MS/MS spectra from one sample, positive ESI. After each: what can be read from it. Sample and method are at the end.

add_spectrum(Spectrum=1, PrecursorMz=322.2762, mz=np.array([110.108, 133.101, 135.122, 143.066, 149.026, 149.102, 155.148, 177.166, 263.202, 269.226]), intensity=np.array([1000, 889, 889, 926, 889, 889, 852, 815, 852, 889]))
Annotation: Ion formula probably C20H36NO2+. Observed at 405 s.

add_spectrum(Spectrum=2, PrecursorMz=342.2664, mz=np.array([106.049, 111.078, 121.098, 123.120, 135.116, 137.131, 163.074, 219.210, 237.222, 342.266]), intensity=np.array([1000, 126, 296, 141, 291, 123, 299, 299, 314, 407]), label=["C3H8NO3+", "C7H11O+", "", "", "C10H15+", "C10H17+", "C10H11O2+", "C16H27+", "C16H29O+", "C19H36NO4+ (precursor)"])
Annotation: Ion formula probably C19H36NO4+. (p = 0.81). Observed at 329 s.

add_spectrum(Spectrum=3, PrecursorMz=713.4200, mz=np.array([589.426, 590.439, 613.497, 629.502, 631.505, 633.454, 634.457, 635.460, 710.408]), intensity=np.array([207, 69, 70, 135, 58, 1000, 358, 159, 41]), label=["C30H62NaO9+", "", "", "", "", "C32H66NaO10+ (loss of SO3)", "", "", ""])
Annotation: [M+Na]+ of C32H66O13S; a weak lead is CCCCCCCCCCCCCCOCCOCCOCCOCCOCCOCCOCCOCCOCCOS(=O)(=O)O or something close to it. (p = 0.63). Observed at 455 s.
Structure candidates for C32H66O13S [M+Na]+, most likely first: 63% CCCCCCCCCCCCCCOCCOCCOCCOCCOCCOCCOCCOCCOCCOS(=O)(=O)O; 37% other

add_spectrum(Spectrum=4, PrecursorMz=235.2087, mz=np.array([91.052, 95.086, 119.086, 121.106, 135.119, 147.116, 161.131, 165.127, 217.194, 235.206]), intensity=np.array([108, 127, 111, 99, 276, 121, 121, 93, 536, 1000]), label=["C7H7+", "C7H11+", "C9H11+", "", "", "C11H15+ (loss of C5H12O)", "C12H17+ (loss of C4H10O)", "C11H17O+ (loss of C5H10)", "C16H25+ (loss of H2O)", "C16H27O+ (precursor)"])
Annotation: Ion formula probably C16H27O+. (p = 0.55). Observed at 404 s.

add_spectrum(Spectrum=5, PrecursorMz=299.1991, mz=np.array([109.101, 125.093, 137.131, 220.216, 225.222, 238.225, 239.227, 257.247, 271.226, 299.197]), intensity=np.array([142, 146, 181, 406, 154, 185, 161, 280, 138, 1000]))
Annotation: Ion formula probably C18H28NaO2+. Another ion of the same compound would help confirm this. Observed at 431 s.

add_spectrum(Spectrum=6, PrecursorMz=277.2198, mz=np.array([91.054, 109.100, 123.117, 135.116, 177.125, 181.123, 195.138, 235.166, 259.202, 277.217]), intensity=np.array([95, 95, 86, 243, 132, 150, 256, 94, 98, 1000]), label=["C7H7+", "C8H13+", "C9H15+", "C10H15+", "C12H17O+", "C11H17O2+ (loss of C7H12)", "C12H19O2+ (loss of C6H10)", "C15H23O2+ (loss of C3H6)", "C18H27O+ (loss of H2O)", "C18H29O2+ (precursor)"])
Annotation: Ion formula probably C18H29O2+. (p = 0.79). Observed at 352 s.

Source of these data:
Species: Homo sapiens
Mass spectrometer: maXis
Sample metadata: material: skin swab
Project: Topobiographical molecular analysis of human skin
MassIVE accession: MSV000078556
